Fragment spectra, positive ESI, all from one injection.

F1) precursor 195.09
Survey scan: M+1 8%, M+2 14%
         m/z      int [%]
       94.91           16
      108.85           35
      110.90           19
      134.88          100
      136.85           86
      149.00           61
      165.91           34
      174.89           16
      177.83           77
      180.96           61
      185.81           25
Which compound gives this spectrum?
Ion formula probably C8H11N4O2+. The call may need more than this one scan. Observed at 2.1 min. Energy setting: 35.

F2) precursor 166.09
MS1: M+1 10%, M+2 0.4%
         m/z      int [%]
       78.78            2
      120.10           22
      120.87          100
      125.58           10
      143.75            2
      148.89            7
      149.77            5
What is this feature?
Ion formula probably C9H12NO2+. The call may need more than this one scan. Observed at 2.7 min. Energy setting: 35.

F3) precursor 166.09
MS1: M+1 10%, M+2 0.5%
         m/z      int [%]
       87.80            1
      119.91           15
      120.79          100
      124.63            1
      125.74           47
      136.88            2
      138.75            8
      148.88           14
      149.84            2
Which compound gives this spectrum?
Ion formula probably C9H12NO2+. The call may need more than this one scan. Observed at 2.9 min. Energy setting: 35.

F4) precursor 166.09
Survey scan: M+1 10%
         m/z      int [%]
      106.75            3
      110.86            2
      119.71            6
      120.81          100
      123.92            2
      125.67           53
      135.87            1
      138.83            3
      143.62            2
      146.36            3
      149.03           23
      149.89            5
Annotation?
Ion formula probably C9H12NO2+. The call may need more than this one scan. Observed at 2.9 min. Energy setting: 35.

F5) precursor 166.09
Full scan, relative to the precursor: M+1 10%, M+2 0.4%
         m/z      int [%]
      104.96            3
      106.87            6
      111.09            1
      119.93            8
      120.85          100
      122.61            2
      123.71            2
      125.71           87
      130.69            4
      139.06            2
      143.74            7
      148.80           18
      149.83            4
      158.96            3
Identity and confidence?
Ion formula probably C9H12NO2+. The call may need more than this one scan. Observed at 2.9 min. Energy setting: 35.

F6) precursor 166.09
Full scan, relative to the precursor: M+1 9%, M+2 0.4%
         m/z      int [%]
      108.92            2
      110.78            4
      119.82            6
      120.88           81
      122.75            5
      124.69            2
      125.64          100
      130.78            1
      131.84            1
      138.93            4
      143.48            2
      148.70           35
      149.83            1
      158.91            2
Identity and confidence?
Ion formula probably C9H12NO2+. The call may need more than this one scan. Observed at 3.0 min. Energy setting: 35.

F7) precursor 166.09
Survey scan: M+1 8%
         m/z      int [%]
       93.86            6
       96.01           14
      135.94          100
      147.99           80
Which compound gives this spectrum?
Ion formula probably C9H12NO2+. The call may need more than this one scan. Observed at 3.1 min. Energy setting: 35.

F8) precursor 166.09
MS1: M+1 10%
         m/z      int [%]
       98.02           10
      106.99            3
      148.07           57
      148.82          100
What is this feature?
Ion formula probably C9H12NO2+. The call may need more than this one scan. Observed at 3.2 min. Energy setting: 35.

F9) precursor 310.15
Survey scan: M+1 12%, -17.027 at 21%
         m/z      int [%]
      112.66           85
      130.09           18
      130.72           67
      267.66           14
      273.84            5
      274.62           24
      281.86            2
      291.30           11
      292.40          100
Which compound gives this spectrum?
Ion formula probably C12H24NO8+. The call may need more than this one scan. Observed at 3.2 min. Energy setting: 35.

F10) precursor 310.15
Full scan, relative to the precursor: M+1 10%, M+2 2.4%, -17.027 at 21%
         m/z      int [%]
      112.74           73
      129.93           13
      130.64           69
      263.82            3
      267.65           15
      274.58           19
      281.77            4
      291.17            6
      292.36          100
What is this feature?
Ion formula probably C12H24NO8+. The call may need more than this one scan. Observed at 3.3 min. Energy setting: 35.

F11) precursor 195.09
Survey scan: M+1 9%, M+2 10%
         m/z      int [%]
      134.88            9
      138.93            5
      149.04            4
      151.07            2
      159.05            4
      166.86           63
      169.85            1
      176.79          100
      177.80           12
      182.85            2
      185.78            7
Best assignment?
Ion formula probably C8H11N4O2+. The call may need more than this one scan. Observed at 3.4 min. Energy setting: 35.

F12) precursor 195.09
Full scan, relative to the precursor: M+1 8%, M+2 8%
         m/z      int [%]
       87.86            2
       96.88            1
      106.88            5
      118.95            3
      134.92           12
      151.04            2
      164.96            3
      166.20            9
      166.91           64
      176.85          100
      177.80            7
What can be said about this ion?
Ion formula probably C8H11N4O2+. The call may need more than this one scan. Observed at 3.6 min. Energy setting: 35.

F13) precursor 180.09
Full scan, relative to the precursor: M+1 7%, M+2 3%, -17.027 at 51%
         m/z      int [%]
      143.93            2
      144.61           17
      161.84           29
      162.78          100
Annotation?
Ion formula probably C6H14NO5+. The call may need more than this one scan. Observed at 4.1 min. Energy setting: 35.

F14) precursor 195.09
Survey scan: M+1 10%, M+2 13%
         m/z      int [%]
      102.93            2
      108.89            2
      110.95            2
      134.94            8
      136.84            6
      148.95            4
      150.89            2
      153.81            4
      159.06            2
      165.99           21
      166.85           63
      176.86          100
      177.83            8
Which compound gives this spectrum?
Ion formula probably C8H11N4O2+. The call may need more than this one scan. Observed at 4.5 min. Energy setting: 35.

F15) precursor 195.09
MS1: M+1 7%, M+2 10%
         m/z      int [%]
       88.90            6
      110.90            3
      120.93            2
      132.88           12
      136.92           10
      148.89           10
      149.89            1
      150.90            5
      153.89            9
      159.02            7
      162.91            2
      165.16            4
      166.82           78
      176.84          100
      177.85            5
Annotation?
Ion formula probably C8H11N4O2+. The call may need more than this one scan. Observed at 5.8 min. Energy setting: 35.

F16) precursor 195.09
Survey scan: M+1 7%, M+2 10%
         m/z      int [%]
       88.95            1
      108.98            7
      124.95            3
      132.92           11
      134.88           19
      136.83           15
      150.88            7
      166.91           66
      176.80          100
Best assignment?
Ion formula probably C8H11N4O2+. The call may need more than this one scan. Observed at 5.9 min. Energy setting: 35.

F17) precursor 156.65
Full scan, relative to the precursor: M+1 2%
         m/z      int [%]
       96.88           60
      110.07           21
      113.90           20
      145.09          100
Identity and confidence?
Reads as multiply charged ion. Another ion of the same compound would help confirm this. Observed at 6.7 min. Energy setting: 35.

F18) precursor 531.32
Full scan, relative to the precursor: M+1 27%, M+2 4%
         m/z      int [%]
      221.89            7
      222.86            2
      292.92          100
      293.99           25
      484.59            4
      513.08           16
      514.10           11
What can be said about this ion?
Ion formula probably C28H43N4O6+. The call may need more than this one scan. Observed at 8.5 min. Energy setting: 35.

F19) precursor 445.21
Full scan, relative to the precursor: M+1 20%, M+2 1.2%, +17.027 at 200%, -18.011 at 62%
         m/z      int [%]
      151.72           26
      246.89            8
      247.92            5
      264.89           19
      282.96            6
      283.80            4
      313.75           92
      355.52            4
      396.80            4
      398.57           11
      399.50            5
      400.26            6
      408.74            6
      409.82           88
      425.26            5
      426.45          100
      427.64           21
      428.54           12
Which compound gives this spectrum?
Ion formula probably C21H33O10+. The call may need more than this one scan. Observed at 9.0 min. Energy setting: 35.

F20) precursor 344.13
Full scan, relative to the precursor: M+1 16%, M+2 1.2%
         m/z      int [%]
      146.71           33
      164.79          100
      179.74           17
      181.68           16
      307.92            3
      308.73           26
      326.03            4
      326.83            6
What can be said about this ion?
Ion formula probably C15H22NO8+. The call may need more than this one scan. Observed at 9.0 min. Energy setting: 35.

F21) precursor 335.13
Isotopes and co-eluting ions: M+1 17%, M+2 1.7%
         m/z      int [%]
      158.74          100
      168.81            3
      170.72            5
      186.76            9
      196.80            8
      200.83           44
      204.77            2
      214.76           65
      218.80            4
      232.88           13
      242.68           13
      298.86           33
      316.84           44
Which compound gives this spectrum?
Ion formula probably C14H23O9+. The call may need more than this one scan. Observed at 9.1 min. Energy setting: 35.

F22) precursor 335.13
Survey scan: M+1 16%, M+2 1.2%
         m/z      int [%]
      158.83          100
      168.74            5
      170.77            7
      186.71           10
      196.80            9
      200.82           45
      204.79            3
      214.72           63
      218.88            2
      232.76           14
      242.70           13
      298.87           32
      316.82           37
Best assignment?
Ion formula probably C14H23O9+. The call may need more than this one scan. Observed at 9.2 min. Energy setting: 35.

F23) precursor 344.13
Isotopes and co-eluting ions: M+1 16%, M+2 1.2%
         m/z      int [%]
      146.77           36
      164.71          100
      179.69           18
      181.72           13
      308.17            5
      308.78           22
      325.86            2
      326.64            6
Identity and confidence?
Ion formula probably C15H22NO8+. The call may need more than this one scan. Observed at 9.3 min. Energy setting: 35.

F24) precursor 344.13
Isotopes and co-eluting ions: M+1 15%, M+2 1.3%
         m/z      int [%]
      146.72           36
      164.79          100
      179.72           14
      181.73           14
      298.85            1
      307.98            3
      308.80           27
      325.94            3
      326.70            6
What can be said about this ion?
Ion formula probably C15H22NO8+. The call may need more than this one scan. Observed at 9.4 min. Energy setting: 35.

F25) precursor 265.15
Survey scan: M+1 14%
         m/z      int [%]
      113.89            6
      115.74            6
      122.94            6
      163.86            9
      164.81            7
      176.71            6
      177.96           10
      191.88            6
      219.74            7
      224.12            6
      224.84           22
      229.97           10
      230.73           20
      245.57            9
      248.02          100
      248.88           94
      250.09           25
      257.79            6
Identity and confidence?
Ion formula probably C14H21N2O3+. The call may need more than this one scan. Observed at 9.8 min. Energy setting: 35.

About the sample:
Study organism: Solanum lycopersicum
MS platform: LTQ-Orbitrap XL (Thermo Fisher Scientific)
Sample metadata: tissue: fruit; dev stage: stage 1 fruit; organism: Solanum lycopersicum; ecotype: Micro-Tom; cultivar: Micro-Tom
Project: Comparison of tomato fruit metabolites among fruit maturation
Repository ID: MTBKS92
